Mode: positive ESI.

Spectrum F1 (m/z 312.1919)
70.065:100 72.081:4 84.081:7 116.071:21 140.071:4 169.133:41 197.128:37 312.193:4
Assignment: Fragments: 197.128 C10H17N2O2+, 169.133 C9H17N2O+, 70.065 C4H8N+. Tentatively Pro-Val-Pro, CC(C)C(NC(=O)C1CCCN1)C(=O)N1CCCC1C(=O)O or a related isomer (C15H25N3O4, [M+H]+). Likely class: Carboxylic acids and derivatives. Retention time: 3.1 min.
Candidates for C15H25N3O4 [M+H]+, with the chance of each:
Pro-Val-Pro, CC(C)C(NC(=O)C1CCCN1)C(=O)N1CCCC1C(=O)O: 0.63
Val-pro-pro, CC(C)C(N)C(=O)N1CCCC1C(=O)N1CCCC1C(=O)O: 0.06
other: 0.31

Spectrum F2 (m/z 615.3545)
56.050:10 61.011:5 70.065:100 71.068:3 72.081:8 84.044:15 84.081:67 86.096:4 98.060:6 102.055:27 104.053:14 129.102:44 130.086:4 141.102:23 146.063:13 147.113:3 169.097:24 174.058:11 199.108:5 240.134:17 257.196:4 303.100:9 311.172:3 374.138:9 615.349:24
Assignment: Small ions: 169.097 C8H13N2O2+, 129.102 C6H13N2O+, 102.055 C4H8NO2+, 84.081 C5H10N+, 70.065 C4H8N+. Possible markers: 84.081 (lysine or pipecolate immonium), 70.065 (proline immonium). No formula scored well. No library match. Retention time: 3.1 min.

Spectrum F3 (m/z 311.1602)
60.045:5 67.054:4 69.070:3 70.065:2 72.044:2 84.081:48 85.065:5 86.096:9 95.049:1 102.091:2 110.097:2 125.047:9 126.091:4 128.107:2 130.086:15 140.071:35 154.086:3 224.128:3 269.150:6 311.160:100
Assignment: Losses from the precursor: C2H2O to 269.150. C15H23N2O5+; most likely C15H22N2O5 as [M+H]+. No structure assigned. Likely class: Carboxylic acids and derivatives. Retention time: 3.1 min.

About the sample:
Source: Mus musculus
Instrument: Q Exactive
Sample metadata: extract: 70% methanol; material: ileum
Data set: BAAT knockout mouse metabolome
